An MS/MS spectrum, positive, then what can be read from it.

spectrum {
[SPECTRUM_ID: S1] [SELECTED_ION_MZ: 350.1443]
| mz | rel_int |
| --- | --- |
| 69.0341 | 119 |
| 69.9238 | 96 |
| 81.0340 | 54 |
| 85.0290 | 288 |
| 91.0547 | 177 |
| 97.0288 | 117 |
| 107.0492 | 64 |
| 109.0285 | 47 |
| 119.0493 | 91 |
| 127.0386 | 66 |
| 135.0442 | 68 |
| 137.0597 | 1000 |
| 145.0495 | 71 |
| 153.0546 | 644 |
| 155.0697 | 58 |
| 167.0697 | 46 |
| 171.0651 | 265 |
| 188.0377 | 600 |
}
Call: Best ion formula, uncertain: C14H24NO9+. CE 27.5.
Structure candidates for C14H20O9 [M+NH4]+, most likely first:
  OCC1OC(OCCc2cc(O)c(O)c(O)c2)C(O)C(O)C1O, p=0.04
  Unedoside, OCC1OC(OC2OC=CC3C(O)C4OC4C23)C(O)C(O)C1O, p=0.04
  OCC1OC(OCCc2c(O)cc(O)cc2O)C(O)C(O)C1O, p=0.04
  OCCc1ccc(O)c(O)c1OC1OC(CO)C(O)C(O)C1O, p=0.03
  other, p=0.85
Peak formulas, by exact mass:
  69.0341 = C4H5O+
  81.0340 = C5H5O+
  85.0290 = C4H5O2+
  91.0547 = C7H7+
  97.0288 = C5H5O2+
  107.0492 = C7H7O+
  109.0285 = C6H5O2+
  119.0493 = C8H7O+
  127.0386 = C6H7O3+
  135.0442 = C8H7O2+
  137.0597 = C8H9O2+
  145.0495 = C6H9O4+
  153.0546 = C8H9O3+
  155.0697 = C8H11O3+
  167.0697 = C9H11O3+
  171.0651 = C8H11O4+

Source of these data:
Study organism: Cinnamomum camphora
Mass spectrometer: Q Exactive
Data set: Reference metabolome of Cinnamomum camphora, several tissues, redundant spectra removed
